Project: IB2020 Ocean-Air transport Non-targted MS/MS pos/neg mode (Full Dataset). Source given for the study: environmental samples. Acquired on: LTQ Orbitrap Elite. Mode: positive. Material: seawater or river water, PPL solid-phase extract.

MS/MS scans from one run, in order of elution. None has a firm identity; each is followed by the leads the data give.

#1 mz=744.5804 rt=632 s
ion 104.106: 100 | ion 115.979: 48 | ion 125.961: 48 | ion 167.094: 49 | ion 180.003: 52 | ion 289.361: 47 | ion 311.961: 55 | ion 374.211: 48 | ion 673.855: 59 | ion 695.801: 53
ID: Best ion formula, uncertain: C38H82NO12+. A better scan would help confirm this.

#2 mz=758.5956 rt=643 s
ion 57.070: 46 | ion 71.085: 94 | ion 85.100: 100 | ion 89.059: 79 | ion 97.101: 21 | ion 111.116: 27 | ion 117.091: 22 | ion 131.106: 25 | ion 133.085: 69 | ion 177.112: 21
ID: [M+NH4]+ of C39H80O12; a weak lead is CCCCCCCCCCCCCCCCCOCCOCCOCCOCCOCCOCCOCCOCCOCCOCCOCCO or something close to it. Likely class: Organooxygen compounds. (p = 0.52).
Peak assignments: 177.112 C8H17O4+; 133.085 C6H13O3+; 131.106 C7H15O2+; 117.091 C6H13O2+; 111.116 C8H15+; 97.101 C7H13+; 89.059 C4H9O2+; 85.100 C6H13+; 71.085 C5H11+; 57.070 C4H9+

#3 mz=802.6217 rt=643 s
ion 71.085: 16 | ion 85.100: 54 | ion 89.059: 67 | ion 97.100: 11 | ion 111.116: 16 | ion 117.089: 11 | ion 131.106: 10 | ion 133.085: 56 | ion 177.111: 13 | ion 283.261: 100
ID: Likely formula C41H84O13 ([M+NH4]+, ion C41H88NO13+). Likely class: Organooxygen compounds. (p = 0.90).
Peak assignments: 283.261 C18H35O2+; 177.111 C8H17O4+; 133.085 C6H13O3+; 131.106 C7H15O2+; 117.089 C6H13O2+; 111.116 C8H15+; 97.100 C7H13+; 89.059 C4H9O2+; 85.100 C6H13+; 71.085 C5H11+

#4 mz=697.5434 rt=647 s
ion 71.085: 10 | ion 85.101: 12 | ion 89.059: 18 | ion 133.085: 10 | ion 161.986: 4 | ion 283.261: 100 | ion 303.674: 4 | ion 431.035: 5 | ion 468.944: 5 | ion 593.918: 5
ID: Likely formula C37H76O11 ([M+H]+, ion C37H77O11+). Likely class: Organooxygen compounds. (p = 0.90).
Peak assignments: 283.261 C18H35O2+; 85.101 C6H13+; 71.085 C5H11+

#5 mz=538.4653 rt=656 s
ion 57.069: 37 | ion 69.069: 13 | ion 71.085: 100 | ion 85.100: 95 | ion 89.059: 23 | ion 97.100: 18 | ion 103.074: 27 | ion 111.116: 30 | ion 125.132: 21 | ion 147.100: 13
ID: Likely formula C29H60O7 ([M+NH4]+, ion C29H64NO7+). Likely class: Organooxygen compounds. (p = 0.90).
Peak assignments: 147.100 C7H15O3+; 125.132 C9H17+; 111.116 C8H15+; 103.074 C5H11O2+; 97.100 C7H13+; 85.100 C6H13+; 71.085 C5H11+; 69.069 C5H9+; 57.069 C4H9+

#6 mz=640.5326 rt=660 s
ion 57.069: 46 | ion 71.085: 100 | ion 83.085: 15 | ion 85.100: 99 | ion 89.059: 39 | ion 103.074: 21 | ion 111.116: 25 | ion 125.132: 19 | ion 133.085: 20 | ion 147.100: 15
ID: Likely formula C34H70O9 ([M+NH4]+, ion C34H74NO9+). Likely class: Organooxygen compounds. (p = 0.96).
Possible structures for C34H70O9 [M+NH4]+ (probability): CCCCCCCCCCCCCOCC(C)OCC(C)OCC(C)OCC(C)OCC(C)OCCOCCOCCO, p=0.22; CCCCCCCCCCCCOCC(C)OCC(C)OCC(C)OCC(C)OCC(C)OCC(C)OCCOCCO, p=0.06; CCCCCCCCCCCCCCOCC(C)OCC(C)OCC(C)OCC(C)OCCOCCOCCOCCO, p=0.04; not listed, p=0.68
Peak assignments: 147.100 C7H15O3+; 125.132 C9H17+; 111.116 C8H15+; 103.074 C5H11O2+; 85.100 C6H13+; 83.085 C6H11+; 71.085 C5H11+; 57.069 C4H9+

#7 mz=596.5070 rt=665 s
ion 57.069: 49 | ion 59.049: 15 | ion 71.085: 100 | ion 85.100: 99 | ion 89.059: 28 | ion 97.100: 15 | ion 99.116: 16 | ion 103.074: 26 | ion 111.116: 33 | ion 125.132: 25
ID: [M+NH4]+ of C32H66O8; a weak lead is CCCCCCCCCCCCCOCC(C)OCC(C)OCC(C)OCC(C)OCC(C)OCCOCCO or something close to it. Likely class: Organooxygen compounds. (p = 0.52).
Possible structures for C32H66O8 [M+NH4]+ (probability): CCCCCCCCCCCCCOCC(C)OCC(C)OCC(C)OCC(C)OCC(C)OCCOCCO, p=0.25; CCCCCCCCCCCCCCOCC(C)OCC(C)OCC(C)OCC(C)OCCOCCOCCO, p=0.03; not listed, p=0.72
Peak assignments: 125.132 C9H17+; 111.116 C8H15+; 103.074 C5H11O2+; 99.116 C7H15+; 97.100 C7H13+; 85.100 C6H13+; 71.085 C5H11+; 59.049 C3H7O+; 57.069 C4H9+

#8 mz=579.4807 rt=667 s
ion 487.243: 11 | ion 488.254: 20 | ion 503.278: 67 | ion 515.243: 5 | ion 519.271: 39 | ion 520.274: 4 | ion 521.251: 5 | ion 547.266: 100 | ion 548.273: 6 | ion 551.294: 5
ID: Ion formula C32H67O8+; adduct and structure open. This ion alone may not settle the call. Much of the strong signal is not assigned to this ion.

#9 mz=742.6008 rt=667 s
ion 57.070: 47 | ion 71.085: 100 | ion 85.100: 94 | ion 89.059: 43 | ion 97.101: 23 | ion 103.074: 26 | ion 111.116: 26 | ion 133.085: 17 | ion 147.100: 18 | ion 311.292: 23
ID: [M+NH4]+ of C39H80O11; a weak lead is CCCCCCCCCCCCCOCC(C)OCC(C)OCC(C)OCC(C)OCC(C)OCC(C)OCCOCCOCCOCCO or something close to it. Likely class: Organooxygen compounds. (p = 0.52).
Possible structures for C39H80O11 [M+NH4]+ (probability): CCCCCCCCCCCCCOCC(C)OCC(C)OCC(C)OCC(C)OCC(C)OCC(C)OCCOCCOCCOCCO, p=0.10; CCCCCCCCCCCCCCCOCC(C)OCC(C)OCC(C)OCC(C)OCCOCCOCCOCCOCCOCCO, p=0.04; CCCCCCCCCCCCCCOCC(C)OCC(C)OCC(C)OCC(C)OCC(C)OCCOCCOCCOCCOCCO, p=0.04; not listed, p=0.82
Peak assignments: 311.292 C20H39O2+; 147.100 C7H15O3+; 111.116 C8H15+; 103.074 C5H11O2+; 97.101 C7H13+; 85.100 C6H13+; 71.085 C5H11+; 57.070 C4H9+

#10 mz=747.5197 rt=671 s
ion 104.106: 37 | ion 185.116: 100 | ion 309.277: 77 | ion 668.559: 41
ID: Likely formula C38H76O12 ([M+Na]+, ion C38H76NaO12+). This ion alone may not settle the call. (p = 0.81).
Peak assignments: 309.277 C20H37O2+; 185.116 C10H17O3+

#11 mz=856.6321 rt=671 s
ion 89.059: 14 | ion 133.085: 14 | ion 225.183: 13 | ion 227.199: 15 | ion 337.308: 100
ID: Likely formula C44H86O14 ([M+NH4]+, ion C44H90NO14+). A better scan would help confirm this. (p = 0.78).
Possible structures for C44H86O14 [M+NH4]+ (probability): CCCCCCCCCCCC(=O)OCCOCCOCCOCCOCCOCCOCCOCCOCCOCCOCCOC(=O)CCCCCCCCC, p=0.18; CCCCCCCCCCCCCC(=O)OCCOCCOCCOCCOCCOCCOCCOCCOCCOCCOCCOC(=O)CCCCCCC (in silico), p=0.12; not listed, p=0.70
Peak assignments: 337.308 C22H41O2+; 227.199 C14H27O2+; 225.183 C14H25O2+; 133.085 C6H13O3+; 89.059 C4H9O2+

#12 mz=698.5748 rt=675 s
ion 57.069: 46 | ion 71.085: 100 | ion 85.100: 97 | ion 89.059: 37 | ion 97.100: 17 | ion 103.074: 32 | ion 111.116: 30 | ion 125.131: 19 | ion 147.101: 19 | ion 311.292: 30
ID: [M+NH4]+ of C37H76O10; a weak lead is CCCCCCCCCCCCCCOCC(C)OCC(C)OCC(C)OCC(C)OCC(C)OCCOCCOCCOCCO or something close to it. Likely class: Organooxygen compounds. (p = 0.52).
Peak assignments: 311.292 C20H39O2+; 147.101 C7H15O3+; 125.131 C9H17+; 111.116 C8H15+; 103.074 C5H11O2+; 97.100 C7H13+; 85.100 C6H13+; 71.085 C5H11+; 57.069 C4H9+

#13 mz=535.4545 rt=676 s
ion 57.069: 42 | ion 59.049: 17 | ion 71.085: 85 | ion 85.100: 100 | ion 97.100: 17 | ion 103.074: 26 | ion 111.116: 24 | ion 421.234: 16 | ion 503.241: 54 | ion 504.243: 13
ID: Best ion formula, uncertain: C30H63O7+. This ion alone may not settle the call. (p = 0.60).
Peak assignments: 111.116 C8H15+; 103.074 C5H11O2+; 97.100 C7H13+; 85.100 C6H13+; 71.085 C5H11+; 59.049 C3H7O+; 57.069 C4H9+

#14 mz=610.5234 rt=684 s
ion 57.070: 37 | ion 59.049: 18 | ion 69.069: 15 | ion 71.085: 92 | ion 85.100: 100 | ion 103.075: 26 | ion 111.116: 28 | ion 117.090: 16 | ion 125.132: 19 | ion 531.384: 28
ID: [M+NH4]+ of C33H68O8; a weak lead is CCCCCCCCCCCCCCOCC(C)OCC(C)OCC(C)OCC(C)OCC(C)OCCOCCO or something close to it. Likely class: Organooxygen compounds. (p = 0.51).
Possible structures for C33H68O8 [M+NH4]+ (probability): CCCCCCCCCCCCCCCOCC(C)OCC(C)OCC(C)OCC(C)OCCOCCOCCO, p=0.20; CCCCCCCCCCCCCCOCC(C)OCC(C)OCC(C)OCC(C)OCC(C)OCCOCCO, p=0.11; not listed, p=0.69
Peak assignments: 125.132 C9H17+; 117.090 C6H13O2+; 111.116 C8H15+; 103.075 C5H11O2+; 85.100 C6H13+; 71.085 C5H11+; 69.069 C5H9+; 59.049 C3H7O+; 57.070 C4H9+

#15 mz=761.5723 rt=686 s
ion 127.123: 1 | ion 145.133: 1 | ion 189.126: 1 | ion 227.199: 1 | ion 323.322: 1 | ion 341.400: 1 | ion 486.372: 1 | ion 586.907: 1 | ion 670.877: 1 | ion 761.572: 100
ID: Best ion formula, uncertain: C45H78NO8+. What was isolated is the M+1 isotope of that ion.

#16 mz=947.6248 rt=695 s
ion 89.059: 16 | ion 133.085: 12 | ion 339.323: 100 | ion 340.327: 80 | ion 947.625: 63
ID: By mass alone: 133.085 C6H13O3+, 89.059 C4H9O2+. No formula scored well. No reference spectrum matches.

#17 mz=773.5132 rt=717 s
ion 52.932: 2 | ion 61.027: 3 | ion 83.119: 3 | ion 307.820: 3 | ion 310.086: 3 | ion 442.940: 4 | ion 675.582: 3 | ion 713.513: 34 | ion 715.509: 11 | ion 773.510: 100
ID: Best ion formula, uncertain: C40H78KO11+. This ion alone may not settle the call.

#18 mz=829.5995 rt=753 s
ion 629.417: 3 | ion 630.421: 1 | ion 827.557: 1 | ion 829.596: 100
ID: Likely formula C44H86O12 ([M+Na]+, ion C44H86NaO12+). Likely class: Glycerolipids. This ion alone may not settle the call. (p = 0.88).
Peak assignments: 829.596 C44H86NaO12+ (precursor); 629.417 C32H62NaO10+

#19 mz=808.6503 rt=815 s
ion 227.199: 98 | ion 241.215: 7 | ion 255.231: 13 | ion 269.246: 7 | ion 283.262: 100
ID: [M+NH4]+ of C44H86O11; probably CCCCCCCCCCCCCCCC(=O)OCCOCCOCCOCCOCCOCCOCCOCCOC(=O)CCCCCCCCCCC or a near isomer. Likely class: Glycerolipids. (p = 0.78).
Possible structures for C44H86O11 [M+NH4]+ (probability): CCCCCCCCCCCCCCCC(=O)OCCOCCOCCOCCOCCOCCOCCOCCOC(=O)CCCCCCCCCCC, p=0.78; not listed, p=0.22
Peak assignments: 283.262 C18H35O2+; 269.246 C17H33O2+; 255.231 C16H31O2+; 241.215 C15H29O2+; 227.199 C14H27O2+

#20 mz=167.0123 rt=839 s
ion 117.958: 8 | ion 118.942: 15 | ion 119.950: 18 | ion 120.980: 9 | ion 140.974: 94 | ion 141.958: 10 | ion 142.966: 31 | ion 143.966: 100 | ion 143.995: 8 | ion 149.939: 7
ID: Reads as inorganic or metal-containing ion. (p = 0.80)

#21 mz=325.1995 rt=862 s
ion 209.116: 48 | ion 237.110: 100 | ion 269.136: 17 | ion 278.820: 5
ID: Likely formula C18H28O5 ([M+H]+, ion C18H29O5+). (p = 0.82).
Peak assignments: 269.136 C14H21O5+ (C4H8 lost); 237.110 C13H17O4+ (C5H12O lost); 209.116 C12H17O3+

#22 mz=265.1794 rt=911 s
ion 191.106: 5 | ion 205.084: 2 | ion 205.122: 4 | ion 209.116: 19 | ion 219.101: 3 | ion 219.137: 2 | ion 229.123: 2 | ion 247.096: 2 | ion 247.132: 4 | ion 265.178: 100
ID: Ion formula C16H25O3+; adduct and structure open. A better scan would help confirm this. (p = 0.95).
Peak assignments: 265.178 C16H25O3+ (precursor); 219.137 C14H19O2+ (C2H6O lost); 209.116 C12H17O3+ (C4H8 lost); 205.122 C13H17O2+ (C3H8O lost); 191.106 C12H15O2+ (C4H10O lost)

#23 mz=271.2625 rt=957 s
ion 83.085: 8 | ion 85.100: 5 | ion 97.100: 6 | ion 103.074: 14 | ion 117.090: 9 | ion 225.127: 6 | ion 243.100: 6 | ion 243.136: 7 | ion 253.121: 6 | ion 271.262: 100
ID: Likely formula C17H34O2 ([M+H]+, ion C17H35O2+).
